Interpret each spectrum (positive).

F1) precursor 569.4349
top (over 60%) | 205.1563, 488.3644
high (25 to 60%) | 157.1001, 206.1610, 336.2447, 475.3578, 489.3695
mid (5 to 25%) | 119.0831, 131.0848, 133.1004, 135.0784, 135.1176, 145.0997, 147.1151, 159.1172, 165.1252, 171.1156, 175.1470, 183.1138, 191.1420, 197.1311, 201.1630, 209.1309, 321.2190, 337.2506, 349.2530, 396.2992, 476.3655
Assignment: Formula candidates: C40H57O2+ (95% of fragment height). If C40H57O2+: main product ions: 475.3578 C33H47O2+, 349.2530 C25H33O+, 321.2190 C23H29O+, 209.1309 C16H17+, 205.1563 C14H21O+, 201.1630 C15H21+, 197.1311 C15H17+, 191.1420 C13H19O+, 183.1138 C14H15+, 175.1470 C13H19+, 171.1156 C13H15+, 165.1252 C11H17O+, 159.1172 C12H15+, 157.1001 C12H13+, 147.1151 C11H15+, 145.0997 C11H13+, 135.0784 C9H11O+, 133.1004 C10H13+, 131.0848 C10H11+, 119.0831 C9H11+. RT = 10.5 min

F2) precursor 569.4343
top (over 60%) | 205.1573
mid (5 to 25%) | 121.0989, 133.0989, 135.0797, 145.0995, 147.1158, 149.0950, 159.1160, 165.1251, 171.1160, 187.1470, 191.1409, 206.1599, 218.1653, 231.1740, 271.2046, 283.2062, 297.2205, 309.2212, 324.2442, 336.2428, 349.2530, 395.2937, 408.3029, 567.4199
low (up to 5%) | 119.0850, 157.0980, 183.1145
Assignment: Formula candidates: C40H57O2+ (95% of fragment height). If C40H57O2+: assigned ions: 395.2937 C27H39O2+, 349.2530 C25H33O+, 309.2212 C22H29O+, 297.2205 C21H29O+, 283.2062 C20H27O+, 271.2046 C19H27O+, 231.1740 C16H23O+, 205.1573 C14H21O+, 191.1409 C13H19O+, 187.1470 C14H19+, 183.1145 C14H15+, 171.1160 C13H15+, 165.1251 C11H17O+, 159.1160 C12H15+, 157.0980 C12H13+, 149.0950 C10H13O+, 147.1158 C11H15+, 145.0995 C11H13+, 135.0797 C9H11O+, 133.0989 C10H13+, 121.0989 C9H13+, 119.0850 C9H11+. RT = 11.3 min

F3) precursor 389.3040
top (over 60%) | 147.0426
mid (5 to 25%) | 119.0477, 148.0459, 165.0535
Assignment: Likely formula C25H40O3 ([M+H]+, ion C25H41O3+). Class: Cinnamic acids and derivatives. RT = 10.0 min.
Assigned peaks: 165.0535 = C9H9O3+; 147.0426 = C9H7O2+; 119.0477 = C8H7O+
Chance of each structure for C25H40O3 [M+H]+: Hexadecyl 3-(4-hydroxyphenyl)prop-2-enoate, CCCCCCCCCCCCCCCCOC(=O)C=Cc1ccc(O)cc1 (0.40); butyl 3-(4-dodecoxyphenyl)prop-2-enoate, CCCCCCCCCCCCOc1ccc(C=CC(=O)OCCCC)cc1 (0.04); 3-(4-hexadecoxyphenyl)prop-2-enoic acid, CCCCCCCCCCCCCCCCOc1ccc(C=CC(=O)O)cc1 (0.04); other (0.52)

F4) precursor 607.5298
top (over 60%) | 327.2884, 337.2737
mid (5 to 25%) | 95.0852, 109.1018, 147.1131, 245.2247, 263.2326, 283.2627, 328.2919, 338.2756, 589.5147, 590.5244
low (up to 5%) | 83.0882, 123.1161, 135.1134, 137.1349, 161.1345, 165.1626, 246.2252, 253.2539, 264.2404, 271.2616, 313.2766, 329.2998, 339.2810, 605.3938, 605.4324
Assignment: Ion formula probably C38H71O5+. RT = 10.8 min.
Assigned peaks: 589.5147 = C38H69O4+ loss of H2O; 337.2737 = C21H37O3+; 327.2884 = C20H39O3+; 283.2627 = C18H35O2+; 271.2616 = C17H35O2+; 263.2326 = C18H31O+; 245.2247 = C18H29+; 109.1018 = C8H13+; 95.0852 = C7H11+

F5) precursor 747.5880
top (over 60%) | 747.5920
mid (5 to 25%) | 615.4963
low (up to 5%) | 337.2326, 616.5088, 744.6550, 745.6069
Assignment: Formula candidates: C42H84O8P+ (66% of fragment height). RT = 12.1 min

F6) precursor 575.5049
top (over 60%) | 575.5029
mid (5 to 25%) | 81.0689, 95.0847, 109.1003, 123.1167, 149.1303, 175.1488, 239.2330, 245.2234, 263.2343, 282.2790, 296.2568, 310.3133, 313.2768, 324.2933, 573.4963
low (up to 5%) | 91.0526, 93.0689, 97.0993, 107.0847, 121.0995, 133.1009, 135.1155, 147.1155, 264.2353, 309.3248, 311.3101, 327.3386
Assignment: Likely formula C37H68O5 ([M+H-H2O]+, ion C37H67O4+). RT = 10.6 min.
Assigned peaks: 263.2343 = C18H31O+; 245.2234 = C18H29+; 239.2330 = C16H31O+; 149.1303 = C11H17+; 147.1155 = C11H15+; 135.1155 = C10H15+; 133.1009 = C10H13+; 123.1167 = C9H15+; 121.0995 = C9H13+; 109.1003 = C8H13+; 107.0847 = C8H11+; 97.0993 = C7H13+; 95.0847 = C7H11+; 93.0689 = C7H9+; 91.0526 = C7H7+; 81.0689 = C6H9+

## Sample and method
Source given for the study: food metagenome
Mass spectrometer: maXis
Sample: extract: ethanol-water (19:1); setting: solid material, frozen; method: C18 reverse phase UHPLC, ESI positive, Bruker maXis impact HD; food category: food_source_plant; material: Sweet_potato_raw
Dataset: GFOP - Food - Beverage - Data set 1
Repository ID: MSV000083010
